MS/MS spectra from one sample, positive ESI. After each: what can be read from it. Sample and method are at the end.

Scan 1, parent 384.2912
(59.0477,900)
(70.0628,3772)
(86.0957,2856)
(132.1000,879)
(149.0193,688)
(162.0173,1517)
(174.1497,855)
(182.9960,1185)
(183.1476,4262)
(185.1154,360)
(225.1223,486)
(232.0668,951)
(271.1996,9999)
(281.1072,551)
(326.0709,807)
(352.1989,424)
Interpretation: Small ions: 86.0957 C5H12N+, 59.0477 C3H7O+. Commonly read as 86.0957 (leucine or isoleucine immonium), though other structures fit. It comes off at 266 s.

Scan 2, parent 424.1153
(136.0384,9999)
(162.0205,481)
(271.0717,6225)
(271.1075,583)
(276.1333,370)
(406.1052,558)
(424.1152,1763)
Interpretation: Candidate ion formulas, none certain: C14H23N3O10P+ 0.09. It comes off at 277 s.

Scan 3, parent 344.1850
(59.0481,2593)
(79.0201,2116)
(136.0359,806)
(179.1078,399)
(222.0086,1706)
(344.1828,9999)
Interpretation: Ion formula probably C18H27NNaO4+. It comes off at 291 s.

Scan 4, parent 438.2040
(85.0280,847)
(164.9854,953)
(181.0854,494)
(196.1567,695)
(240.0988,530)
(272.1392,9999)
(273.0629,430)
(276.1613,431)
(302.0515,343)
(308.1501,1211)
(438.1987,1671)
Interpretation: Small ions: 85.0280 C4H5O2+. Candidate ion formulas, none certain: C24H28N3O5+ 0.36. It comes off at 224 s.

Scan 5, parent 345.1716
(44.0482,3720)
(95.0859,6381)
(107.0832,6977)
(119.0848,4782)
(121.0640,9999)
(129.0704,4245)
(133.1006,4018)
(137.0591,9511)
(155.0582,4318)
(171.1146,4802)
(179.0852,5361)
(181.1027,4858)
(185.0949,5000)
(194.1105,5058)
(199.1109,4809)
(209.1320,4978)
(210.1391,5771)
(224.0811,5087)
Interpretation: Losses from the precursor: C6H10O4 to 199.1109. Small ions: 133.1006 C10H13+, 119.0848 C9H11+, 95.0859 C7H11+, 44.0482 C2H6N+. It comes off at 220 s.

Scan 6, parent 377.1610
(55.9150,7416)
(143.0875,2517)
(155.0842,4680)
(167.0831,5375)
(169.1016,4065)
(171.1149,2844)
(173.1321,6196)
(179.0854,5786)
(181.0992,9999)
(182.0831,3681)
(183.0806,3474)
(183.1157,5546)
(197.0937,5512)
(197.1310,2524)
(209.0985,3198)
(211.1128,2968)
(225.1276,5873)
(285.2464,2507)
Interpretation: Composition C20H25O7+; not identified further. A better scan would help confirm this. It comes off at 269 s.

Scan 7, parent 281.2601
(41.0371,800)
(44.0485,4113) C2H6N+
(55.0533,9574) C4H7+
(56.0492,1252) C3H6N+
(56.9634,2027)
(60.0430,806) C2H6NO+
(67.0535,9999) C5H7+
(70.0640,3095) C4H8N+
(74.0593,1691) C3H8NO+
(95.0841,3779) C7H11+
(96.0803,1106) C6H10N+
(104.0584,802)
(114.1267,1042) C7H16N+
(128.1430,890) C8H18N+
(155.0792,878)
(165.0705,928)
(167.0700,936)
(183.0483,909)
Interpretation: Ion formula probably C17H33N2O+. A better scan would help confirm this. It comes off at 225 s.

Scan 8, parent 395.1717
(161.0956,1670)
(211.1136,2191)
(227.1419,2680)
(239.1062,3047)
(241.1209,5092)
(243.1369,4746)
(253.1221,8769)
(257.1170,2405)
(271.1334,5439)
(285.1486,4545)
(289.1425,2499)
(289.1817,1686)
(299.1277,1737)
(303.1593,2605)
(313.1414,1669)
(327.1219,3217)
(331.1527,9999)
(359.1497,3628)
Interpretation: Losses from the precursor: CH2O2 + H2O to 331.1527. It comes off at 268 s.

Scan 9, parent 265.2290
(42.0327,1104) C2H4N+
(43.0166,1172) C2H3O+
(44.0484,1516) C2H6N+
(55.0529,1498) C4H7+
(56.0487,9667) C3H6N+
(60.0439,1308) C2H6NO+
(67.0527,9999)
(70.0636,1232) C4H8N+
(80.0486,2040) C5H6N+
(81.0693,1683) C6H9+
(82.0520,1670)
(83.0599,5151) C4H7N2+
(95.0841,5009) C7H11+
(97.0756,1033) C5H9N2+
(124.1101,1330)
(136.1113,1454) C9H14N+
(137.1069,1339) C8H13N2+
(165.1361,1262)
Interpretation: Ion formula probably C16H29N2O+. It comes off at 201 s.

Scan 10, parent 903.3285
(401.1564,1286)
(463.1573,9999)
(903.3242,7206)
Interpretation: Ion formula probably C42H56NaO20+. It comes off at 230 s.

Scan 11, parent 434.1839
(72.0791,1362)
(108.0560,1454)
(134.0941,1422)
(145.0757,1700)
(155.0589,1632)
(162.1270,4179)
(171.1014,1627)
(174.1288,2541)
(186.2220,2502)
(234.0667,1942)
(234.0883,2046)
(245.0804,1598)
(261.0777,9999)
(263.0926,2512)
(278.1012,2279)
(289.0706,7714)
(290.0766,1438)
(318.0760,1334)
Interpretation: Ion formula probably C22H28NO8+. It comes off at 262 s.

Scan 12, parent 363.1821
(83.0852,2883) C6H11+
(119.0840,4199) C9H11+
(137.0576,2837)
(156.0926,3120) C12H12+•
(161.0947,5473) C11H13O+
(169.0500,3154)
(171.1180,2849)
(173.0952,3325) C12H13O+
(175.1115,4882) C12H15O+
(185.1303,4443) C14H17+
(209.1331,4550)
(225.1608,5786) C17H21+
(243.1742,4018) C17H23O+
(253.1578,3645) C18H21O+
(271.1690,9999) C18H23O2+ (loss of C2H4O4)
(281.1539,3125)
(317.1765,3962)
(344.9911,3498)
Interpretation: Likely formula C20H26O6 ([M+H]+, ion C20H27O6+). It comes off at 220 s.
Candidates for C20H26O6 [M+H]+, with the chance of each: gibberellin A25, C=C1CC23CC1CCC2C1(C(=O)O)CCCC(C)(C(=O)O)C1C3C(=O)O: 16%; Gibberellin A19, C=C1CC23CC1(O)CCC2C1(C=O)CCCC(C)(C(=O)O)C1C3C(=O)O: 16%; CC1CCC2(C(=O)O)C(CCC3OC32C)C1(CCc1ccoc1)C(=O)O: 7%; Gibberellin A36, C=C1CC23CC1CCC2C1(C=O)CCC(O)C(C)(C(=O)O)C1C3C(=O)O: 6%; not listed: 55%

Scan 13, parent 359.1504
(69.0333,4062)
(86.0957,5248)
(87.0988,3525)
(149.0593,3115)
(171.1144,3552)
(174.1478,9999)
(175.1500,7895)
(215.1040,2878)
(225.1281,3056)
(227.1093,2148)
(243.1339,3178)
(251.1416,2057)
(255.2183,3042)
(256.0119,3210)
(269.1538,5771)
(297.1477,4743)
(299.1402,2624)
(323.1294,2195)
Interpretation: Small ions: 86.0957 C5H12N+. Commonly read as 86.0957 (leucine or isoleucine immonium), though other structures fit. It comes off at 255 s.

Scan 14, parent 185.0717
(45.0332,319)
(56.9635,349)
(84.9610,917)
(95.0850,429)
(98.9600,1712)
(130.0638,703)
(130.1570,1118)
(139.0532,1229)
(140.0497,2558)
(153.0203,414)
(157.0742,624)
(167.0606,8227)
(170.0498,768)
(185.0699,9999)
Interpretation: Composition C11H9N2O+; not identified further. A better scan would help confirm this. It comes off at 245 s.

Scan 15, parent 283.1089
(120.0433,9999) C7H6NO+
(120.1070,399)
(149.0959,2575)
(192.0993,1794)
(255.1100,6669) C15H15N2O2+ (loss of CO)
Interpretation: Likely formula C16H14N2O3 ([M+H]+, ion C16H15N2O3+). It comes off at 250 s.

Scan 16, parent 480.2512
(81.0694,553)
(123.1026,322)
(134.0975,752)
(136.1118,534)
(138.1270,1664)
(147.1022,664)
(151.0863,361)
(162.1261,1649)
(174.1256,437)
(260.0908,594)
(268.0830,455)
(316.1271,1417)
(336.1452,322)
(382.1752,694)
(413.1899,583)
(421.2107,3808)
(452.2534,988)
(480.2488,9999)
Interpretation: Small ions: 162.1261 C11H16N+, 138.1270 C9H16N+, 136.1118 C9H14N+, 81.0694 C6H9+. Candidate ion formulas, none certain: C27H34N3O5+ 0.14. It comes off at 218 s.

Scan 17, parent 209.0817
(68.9966,1473) C3HO2+
(69.0678,559)
(70.0649,765)
(103.0550,544)
(117.0658,792)
(131.0495,1659)
(133.0631,884) C9H9O+ (loss of C2H4O3)
(135.0804,315)
(143.0472,505) C10H7O+ (loss of CH6O3)
(144.9967,623)
(147.0103,698)
(160.0540,856)
(163.0761,1344)
(166.0768,384)
(173.0596,1311) C11H9O2+ (loss of 2 H2O)
(176.0465,9999) C10H8O3+•
(191.0354,857)
(191.0697,8393) C11H11O3+ (loss of H2O)
Interpretation: Likely formula C11H12O4 ([M+H]+, ion C11H13O4+). It comes off at 239 s.

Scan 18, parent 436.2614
(120.0447,1809)
(134.0956,3401) C9H12N+
(136.1113,2054) C9H14N+
(137.1183,1648)
(138.0777,1913) C7H10N2O+•
(147.1051,2717)
(151.0855,2417) C8H11N2O+
(162.1269,9369) C11H16N+
(174.0542,3742) C10H8NO2+
(174.1278,7543)
(179.1521,2038) C11H19N2+
(215.0800,1911) C12H11N2O2+
(252.1030,1822)
(348.1836,1676)
(373.2275,2500) C25H29N2O+ (loss of CH5NO2)
(391.2373,7197) C25H31N2O2+ (loss of CH3NO)
(408.2634,1701) C25H34N3O2+ (loss of CO)
(436.2594,9999) precursor
Interpretation: Ion formula probably C26H34N3O3+. It comes off at 236 s.

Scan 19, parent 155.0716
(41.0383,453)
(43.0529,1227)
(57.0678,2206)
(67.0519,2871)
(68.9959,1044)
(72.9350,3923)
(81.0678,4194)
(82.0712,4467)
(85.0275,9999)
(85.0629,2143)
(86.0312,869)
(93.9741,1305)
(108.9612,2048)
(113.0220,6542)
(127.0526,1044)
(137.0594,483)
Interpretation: Likely formula C8H10O3 ([M+H]+, ion C8H11O3+). Much of the strong signal is not assigned to this ion. It comes off at 195 s.

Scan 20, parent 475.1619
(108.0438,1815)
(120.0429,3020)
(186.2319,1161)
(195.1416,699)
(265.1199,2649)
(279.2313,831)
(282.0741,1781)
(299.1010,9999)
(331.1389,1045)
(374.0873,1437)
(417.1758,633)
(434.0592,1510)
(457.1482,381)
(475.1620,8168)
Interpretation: Candidate ion formulas, none certain: C23H22F3N4O4+ 0.24. It comes off at 253 s.

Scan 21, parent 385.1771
(86.0964,729) C5H12N+
(199.0865,1849) C12H11N2O+
(215.0834,804)
(228.0921,1594) C18H12+•
(230.0695,495)
(231.0728,398)
(244.0829,1177) C13H12N2O3+•
(252.0714,517)
(259.1100,530) C19H15O+
(304.1163,456) C16H18NO5+ (loss of C5H7N)
(310.8313,516)
(323.1121,368)
(323.1375,381)
(352.1452,340)
(353.1469,1113) C20H21N2O4+ (loss of CH4O)
(367.1643,9999) C21H23N2O4+ (loss of H2O)
Interpretation: Likely formula C21H24N2O5 ([M+H]+, ion C21H25N2O5+). It comes off at 222 s.

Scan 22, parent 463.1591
(98.0651,2763)
(135.0404,7524) C6H8NaO2+
(154.0782,4746)
(157.1014,2990)
(176.0091,9955)
(189.0914,6030)
(189.9050,2036)
(190.2337,3488)
(197.0922,9999) C12H14NaO+
(197.1316,3376) C15H17+
(198.0880,5092) C10H14O4+•
(202.0869,3357)
(211.1089,2505)
(227.0954,3730)
(243.1375,4419) C16H19O2+
(299.1299,5673) C11H23O9+
(309.1093,3210)
(405.2194,8471)
Interpretation: Ion formula probably C21H28NaO10+. This ion alone may not settle the call. It comes off at 268 s.

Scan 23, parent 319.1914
(105.0687,2110) C8H9+
(119.0855,2264) C9H11+
(137.0597,4382) C8H9O2+
(143.0849,2883) C11H11+
(147.0772,3672)
(161.0939,2452)
(181.0985,2641)
(187.1106,2042) C13H15O+
(197.1332,3554)
(215.1441,3208)
(223.1089,2531) C16H15O+ (loss of C3H12O3)
(237.1282,9999)
(239.1422,8759) C17H19O+ (loss of C2H8O3)
(255.1730,2863) C18H23O+ (loss of CH2O2 + H2O)
(265.1587,6894) C19H21O+ (loss of 3 H2O)
(273.1829,2988) C18H25O2+ (loss of CH2O2)
(283.1666,4340) C19H23O2+ (loss of 2 H2O)
(301.1811,3884)
Interpretation: Likely formula C19H26O4 ([M+H]+, ion C19H27O4+). It comes off at 276 s.
Candidates for C19H26O4 [M+H]+, with the chance of each: CC12CCC(=O)C=C1C(O)CC1C2C(=O)CC2(C)C(O)CCC12: 5%; CC12CC(O)C3C(CCC4=CC(=O)CC(O)C43C)C1CCC2=O: 5%; not listed: 90%

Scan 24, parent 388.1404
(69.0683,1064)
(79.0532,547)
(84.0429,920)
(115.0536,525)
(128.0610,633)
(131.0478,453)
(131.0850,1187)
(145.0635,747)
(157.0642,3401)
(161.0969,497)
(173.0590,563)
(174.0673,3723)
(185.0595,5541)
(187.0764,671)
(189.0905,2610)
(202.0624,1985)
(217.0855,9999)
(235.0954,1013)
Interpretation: Small ions: 131.0850 C10H11+, 115.0536 C9H7+, 79.0532 C6H7+. It comes off at 209 s.

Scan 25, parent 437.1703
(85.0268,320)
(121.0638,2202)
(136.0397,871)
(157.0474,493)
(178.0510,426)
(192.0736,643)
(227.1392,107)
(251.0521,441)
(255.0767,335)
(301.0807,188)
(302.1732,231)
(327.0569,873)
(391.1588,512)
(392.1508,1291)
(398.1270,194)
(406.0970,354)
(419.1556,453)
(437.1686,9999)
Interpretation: Losses from the precursor: H2O to 419.1556, CH2O2 to 391.1588. It comes off at 289 s.

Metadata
Sample origin: Aspergillus parvulus
Instrument: 6545 Q-TOF LC/MS
Medium: malt extract autolysate agar (Oxoid)
Setting: agar plate screening
Strain: IBT 22039
Dataset: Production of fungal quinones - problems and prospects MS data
Tags: Penicillium, quinones, toluquinone, terreic acid, anthraquinones
